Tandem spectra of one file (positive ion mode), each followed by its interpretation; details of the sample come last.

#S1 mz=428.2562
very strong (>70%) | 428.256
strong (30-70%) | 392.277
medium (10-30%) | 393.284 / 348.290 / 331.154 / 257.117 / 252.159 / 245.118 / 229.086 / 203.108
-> Precursor loses HPO3 to 348.290. Elutes at 5.6 min.

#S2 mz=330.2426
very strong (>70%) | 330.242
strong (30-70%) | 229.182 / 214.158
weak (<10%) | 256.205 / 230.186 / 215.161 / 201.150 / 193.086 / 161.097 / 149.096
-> Candidate ion formulas, none certain: C21H32NO2+ (score 0.78, explains 57%). Top candidate: [M+H]+ of C21H31NO2. Under C21H32NO2+: assigned ions: 256.205 C18H26N+, 214.158 C15H20N+, 149.096 C10H13O+. Elutes at 5.6 min.

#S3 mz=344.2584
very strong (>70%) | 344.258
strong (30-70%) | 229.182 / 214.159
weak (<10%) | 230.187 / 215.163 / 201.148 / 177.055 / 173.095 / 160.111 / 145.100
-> C22H34NO2+; most likely C22H33NO2 as [M+H]+. No structure assigned. This scan alone may not settle the call. Elutes at 6.1 min.
Peak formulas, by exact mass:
344.258 precursor
229.182 C16H23N+•
214.159 C15H20N+ (C7H14O2 lost)

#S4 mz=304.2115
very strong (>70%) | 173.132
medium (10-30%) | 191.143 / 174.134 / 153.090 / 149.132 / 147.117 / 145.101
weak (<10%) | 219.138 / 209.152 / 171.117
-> Best ion formula, uncertain: C15H30NO5+. Elutes at 6.9 min.
Peak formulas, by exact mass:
219.138 C14H19O2+ (CH11NO3 lost)
209.152 C13H21O2+ (C2H9NO3 lost)
191.143 C13H19O+ (C2H11NO4 lost)
173.132 C13H17+ (C2H13NO5 lost)
171.117 C13H15+ (C2H15NO5 lost)
153.090 C9H13O2+ (C6H17NO3 lost)
149.132 C11H17+ (C4H13NO5 lost)
147.117 C11H15+ (C4H15NO5 lost)
145.101 C11H13+ (C4H17NO5 lost)

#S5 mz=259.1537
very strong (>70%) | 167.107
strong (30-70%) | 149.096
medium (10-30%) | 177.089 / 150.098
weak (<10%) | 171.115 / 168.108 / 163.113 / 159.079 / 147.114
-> Candidate ion formulas, none certain: C13H23O5+ (score 0.48, explains 47%). By mass alone: 167.107 C10H15O2+. Elutes at 6.9 min.

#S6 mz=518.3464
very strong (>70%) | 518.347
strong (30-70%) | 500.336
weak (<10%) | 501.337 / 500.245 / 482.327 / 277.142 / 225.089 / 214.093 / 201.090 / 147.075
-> Best ion formula, uncertain: C30H48NO6+. Elutes at 7.1 min.
Peak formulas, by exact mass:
518.347 precursor
500.336 C30H46NO5+ (H2O lost)
482.327 C30H44NO4+ (2 H2O lost)
277.142 C16H21O4+
225.089 C15H13O2+
201.090 C13H13O2+

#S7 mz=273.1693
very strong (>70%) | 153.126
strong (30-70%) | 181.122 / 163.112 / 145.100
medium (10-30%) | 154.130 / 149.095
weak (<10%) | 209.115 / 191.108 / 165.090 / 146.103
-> Candidate ion formulas, none certain: C14H25O5+ (score 0.68, explains 49%). Top candidate: [M+H]+ of C14H24O5. Under C14H25O5+: fragment formulas: 181.122 C11H17O2+, 153.126 C10H17O+, 149.095 C10H13O+, 145.100 C11H13+. Elutes at 7.8 min.

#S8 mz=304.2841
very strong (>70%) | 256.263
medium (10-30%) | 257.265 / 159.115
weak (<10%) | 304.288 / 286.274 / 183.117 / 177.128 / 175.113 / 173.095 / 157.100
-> Best ion formula, uncertain: C17H38NO3+. Elutes at 8.1 min.
Peak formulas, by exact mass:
286.274 C17H36NO2+ (H2O lost)
256.263 C16H34NO+ (CH4O2 lost)

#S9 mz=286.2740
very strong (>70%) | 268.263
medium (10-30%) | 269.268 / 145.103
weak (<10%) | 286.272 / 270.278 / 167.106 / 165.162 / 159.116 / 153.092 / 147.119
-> C17H36NO2+; most likely C17H35NO2 as [M+H]+. No structure assigned. Elutes at 8.2 min.
Peak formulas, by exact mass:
286.272 precursor
268.263 C17H34NO+ (H2O lost)

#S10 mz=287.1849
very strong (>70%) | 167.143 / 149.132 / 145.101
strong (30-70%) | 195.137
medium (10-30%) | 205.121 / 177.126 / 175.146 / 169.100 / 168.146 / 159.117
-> C15H27O5+; most likely C15H26O5 as [M+H]+. No structure assigned. Elutes at 8.5 min.
Peak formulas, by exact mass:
205.121 C13H17O2+ (C2H10O3 lost)
195.137 C12H19O2+ (C3H8O3 lost)
177.126 C12H17O+ (C3H10O4 lost)
169.100 C13H13+ (C2H14O5 lost)
167.143 C11H19O+ (C4H8O4 lost)
159.117 C12H15+ (C3H12O5 lost)
149.132 C11H17+ (C4H10O5 lost)
145.101 C11H13+ (C4H14O5 lost)

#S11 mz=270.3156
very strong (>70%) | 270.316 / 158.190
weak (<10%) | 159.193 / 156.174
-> Likely Dimethyldioctylammonium, CCCCCCCC[N+](C)(C)CCCCCCCC (C18H40N, [M]+). Likely class: Organonitrogen compounds. Elutes at 8.6 min.
Peak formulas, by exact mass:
270.316 precursor
158.190 C10H24N+ (C8H16 lost)
156.174 C10H22N+ (C8H18 lost)
Chance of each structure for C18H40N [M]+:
Dimethyldioctylammonium, CCCCCCCC[N+](C)(C)CCCCCCCC (0.83)
something else (0.17)

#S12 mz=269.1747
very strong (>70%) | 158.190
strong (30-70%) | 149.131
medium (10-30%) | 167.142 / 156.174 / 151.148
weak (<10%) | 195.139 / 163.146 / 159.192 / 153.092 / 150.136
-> By mass alone: 151.148 C11H19+, 149.131 C11H17+. Elutes at 8.7 min.

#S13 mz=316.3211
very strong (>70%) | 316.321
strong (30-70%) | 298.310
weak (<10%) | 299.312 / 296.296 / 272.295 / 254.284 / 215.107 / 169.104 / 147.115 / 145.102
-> C19H42NO2+; most likely C19H41NO2 as [M+H]+. No structure assigned. Elutes at 8.8 min.
Peak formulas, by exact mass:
316.321 precursor
298.310 C19H40NO+ (H2O lost)
272.295 C17H38NO+ (C2H4O lost)
254.284 C17H36N+ (C2H6O2 lost)

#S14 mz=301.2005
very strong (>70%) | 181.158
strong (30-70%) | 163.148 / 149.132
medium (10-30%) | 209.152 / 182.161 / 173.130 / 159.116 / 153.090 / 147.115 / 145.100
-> C16H29O5+; most likely C16H28O5 as [M+H]+. No structure assigned. Elutes at 9.0 min.
Peak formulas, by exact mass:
209.152 C13H21O2+ (C3H8O3 lost)
181.158 C12H21O+ (C4H8O4 lost)
163.148 C12H19+ (C4H10O5 lost)
159.116 C12H15+ (C4H14O5 lost)
153.090 C9H13O2+ (C7H16O3 lost)
149.132 C11H17+ (C5H12O5 lost)
145.100 C11H13+ (C5H16O5 lost)

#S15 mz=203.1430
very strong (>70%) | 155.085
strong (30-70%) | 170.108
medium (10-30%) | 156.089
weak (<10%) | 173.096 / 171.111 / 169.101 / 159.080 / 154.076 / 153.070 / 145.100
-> C14H19O+; most likely C14H18O as [M+H]+. No structure assigned. Elutes at 9.1 min.
Peak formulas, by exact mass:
173.096 C12H13O+ (C2H6 lost)
170.108 C13H14+•
169.101 C13H13+ (CH6O lost)
155.085 C12H11+ (C2H8O lost)
145.100 C11H13+ (C3H6O lost)

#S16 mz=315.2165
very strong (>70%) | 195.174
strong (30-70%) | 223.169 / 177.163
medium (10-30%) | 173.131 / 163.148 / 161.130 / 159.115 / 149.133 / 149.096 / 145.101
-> Best ion formula, uncertain: C17H31O5+. Elutes at 9.3 min.
Peak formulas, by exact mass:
223.169 C14H23O2+ (C3H8O3 lost)
195.174 C13H23O+ (C4H8O4 lost)
177.163 C13H21+ (C4H10O5 lost)
173.131 C13H17+ (C4H14O5 lost)
163.148 C12H19+ (C5H12O5 lost)
149.133 C11H17+ (C6H14O5 lost)
149.096 C10H13O+ (C7H18O4 lost)
145.101 C11H13+ (C6H18O5 lost)

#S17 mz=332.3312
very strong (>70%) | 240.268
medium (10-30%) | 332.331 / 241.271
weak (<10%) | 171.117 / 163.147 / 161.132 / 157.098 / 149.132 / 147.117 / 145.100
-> Tentatively Benzyl-dimethyl-tetradecylammonium, CCCCCCCCCCCCCC[N+](C)(C)Cc1ccccc1 or a related isomer (C23H42N, [M]+). Likely class: Benzene and substituted derivatives. Elutes at 9.5 min.
Peak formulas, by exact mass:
332.331 precursor
240.268 C16H34N+ (C7H8 lost)
149.132 C11H17+ (C12H25N lost)
147.117 C11H15+ (C12H27N lost)
Chance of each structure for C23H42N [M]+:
Benzyl-dimethyl-tetradecylammonium, CCCCCCCCCCCCCC[N+](C)(C)Cc1ccccc1 (0.56)
something else (0.44)

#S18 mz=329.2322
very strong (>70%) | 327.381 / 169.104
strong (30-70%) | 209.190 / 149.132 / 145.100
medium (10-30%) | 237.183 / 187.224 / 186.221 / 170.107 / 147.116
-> Best ion formula, uncertain: C18H33O5+. Much of the strong signal is not assigned to this ion. Elutes at 9.7 min.

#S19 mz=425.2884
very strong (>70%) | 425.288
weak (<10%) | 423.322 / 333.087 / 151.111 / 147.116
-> Best ion formula, uncertain: C24H41O6+. Elutes at 10.8 min.
Peak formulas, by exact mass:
425.288 precursor
151.111 C10H15O+
147.116 C11H15+

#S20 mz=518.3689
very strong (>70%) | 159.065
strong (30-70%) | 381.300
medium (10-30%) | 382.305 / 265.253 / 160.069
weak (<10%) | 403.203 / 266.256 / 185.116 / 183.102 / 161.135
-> C27H52NO8+; most likely C27H48O8 as [M+NH4]+. No structure assigned. Elutes at 11.0 min.
Peak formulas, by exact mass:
381.300 C23H41O4+ (C4H11NO4 lost)
265.253 C18H33O+
159.065 C7H11O4+
Chance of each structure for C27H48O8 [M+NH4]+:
2,3-diacetyloxypropyl 12-acetyloxyoctadecanoate, CCCCCCC(CCCCCCCCCCC(=O)OCC(COC(C)=O)OC(C)=O)OC(C)=O (0.28)
1,3-diacetyloxypropan-2-yl 10-acetyloxyoctadecanoate, CCCCCCCCC(CCCCCCCCC(=O)OC(COC(C)=O)COC(C)=O)OC(C)=O (0.09)
CCCCCCCC(CCCCCCCCCC(=O)OCC(COC(C)=O)OC(C)=O)OC(C)=O (0.09)
2,3-diacetyloxypropyl 10-acetyloxyoctadecanoate, CCCCCCCCC(CCCCCCCCC(=O)OCC(COC(C)=O)OC(C)=O)OC(C)=O (0.08)
2,3-diacetyloxypropyl 9-acetyloxyoctadecanoate, CCCCCCCCCC(CCCCCCCC(=O)OCC(COC(C)=O)OC(C)=O)OC(C)=O (0.06)
something else (0.40)

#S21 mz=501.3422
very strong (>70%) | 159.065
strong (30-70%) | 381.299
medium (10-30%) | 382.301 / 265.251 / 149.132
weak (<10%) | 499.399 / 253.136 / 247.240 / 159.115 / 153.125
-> Tentatively 2,3-diacetyloxypropyl 9-acetyloxyoctadecanoate, CCCCCCCCCC(CCCCCCCC(=O)OCC(COC(C)=O)OC(C)=O)OC(C)=O or a related isomer (C27H48O8, [M+H]+). Elutes at 11.0 min.
Peak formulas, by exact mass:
381.299 C23H41O4+ (C4H8O4 lost)
265.251 C18H33O+
159.065 C7H11O4+
149.132 C11H17+
Chance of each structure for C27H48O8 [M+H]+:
2,3-diacetyloxypropyl 12-acetyloxyoctadecanoate, CCCCCCC(CCCCCCCCCCC(=O)OCC(COC(C)=O)OC(C)=O)OC(C)=O (0.25)
CCCCCCCC(CCCCCCCCCC(=O)OCC(COC(C)=O)OC(C)=O)OC(C)=O (0.06)
2,3-diacetyloxypropyl 3-acetyloxyoctadecanoate, CCCCCCCCCCCCCCCC(CC(=O)OCC(COC(C)=O)OC(C)=O)OC(C)=O (0.05)
2,3-diacetyloxypropyl 9-acetyloxyoctadecanoate, CCCCCCCCCC(CCCCCCCC(=O)OCC(COC(C)=O)OC(C)=O)OC(C)=O (0.04)
something else (0.60)

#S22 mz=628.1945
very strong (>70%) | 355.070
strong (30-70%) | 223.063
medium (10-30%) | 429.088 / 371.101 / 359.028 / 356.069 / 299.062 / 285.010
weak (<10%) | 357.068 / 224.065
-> Reads as siloxane background ion. Elutes at 11.2 min.

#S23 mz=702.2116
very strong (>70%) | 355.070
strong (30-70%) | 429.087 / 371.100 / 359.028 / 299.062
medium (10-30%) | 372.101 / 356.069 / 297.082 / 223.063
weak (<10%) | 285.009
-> Reads as siloxane background ion. Elutes at 11.6 min.

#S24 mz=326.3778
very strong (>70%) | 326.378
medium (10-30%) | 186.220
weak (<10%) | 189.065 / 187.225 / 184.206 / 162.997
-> Tentatively Didecyl-dimethylammonium, CCCCCCCCCC[N+](C)(C)CCCCCCCCCC or a related isomer (C22H48N, [M]+). Likely class: Organonitrogen compounds. Elutes at 12.5 min.
Peak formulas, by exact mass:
326.378 precursor
186.220 C12H28N+ (C10H20 lost)
184.206 C12H26N+ (C10H22 lost)
Chance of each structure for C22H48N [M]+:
Didecyl-dimethylammonium, CCCCCCCCCC[N+](C)(C)CCCCCCCCCC (0.56)
something else (0.44)

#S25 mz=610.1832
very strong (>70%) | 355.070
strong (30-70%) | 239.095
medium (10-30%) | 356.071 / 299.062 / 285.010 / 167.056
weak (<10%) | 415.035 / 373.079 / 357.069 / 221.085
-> Reads as siloxane background ion. Elutes at 13.1 min.

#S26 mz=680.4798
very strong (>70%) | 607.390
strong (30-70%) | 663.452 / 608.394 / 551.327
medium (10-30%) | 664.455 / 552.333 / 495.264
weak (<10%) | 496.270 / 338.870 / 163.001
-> Likely Tris(2,4-di-tert-butylphenyl)phosphate, CC(C)(C)c1ccc(OP(=O)(Oc2ccc(C(C)(C)C)cc2C(C)(C)C)Oc2ccc(C(C)(C)C)cc2C(C)(C)C)c(C(C)(C)C)c1 (C42H63O4P, [M+NH4]+). Elutes at 13.5 min.
Peak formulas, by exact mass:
663.452 C42H64O4P+ (NH3 lost)
607.390 C38H56O4P+ (C4H11N lost)
551.327 C34H48O4P+ (C8H19N lost)
495.264 C30H40O4P+ (C12H27N lost)
Chance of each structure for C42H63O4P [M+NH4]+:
Tris(2,4-di-tert-butylphenyl)phosphate, CC(C)(C)c1ccc(OP(=O)(Oc2ccc(C(C)(C)C)cc2C(C)(C)C)Oc2ccc(C(C)(C)C)cc2C(C)(C)C)c(C(C)(C)C)c1 (0.80)
something else (0.20)

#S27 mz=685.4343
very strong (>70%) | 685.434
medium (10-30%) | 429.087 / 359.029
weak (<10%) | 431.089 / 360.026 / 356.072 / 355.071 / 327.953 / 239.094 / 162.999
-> Reads as siloxane background ion. Elutes at 13.5 min.

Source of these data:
Source given for the study: 33858
MS platform: maXis
Method: positive mode, MS2, maXis
Extract: PPL solid phase extract in 50% methanol
Material: seawater DOM extract only
Title: DOM LCMS Interlab Ring Trial - Lab 10
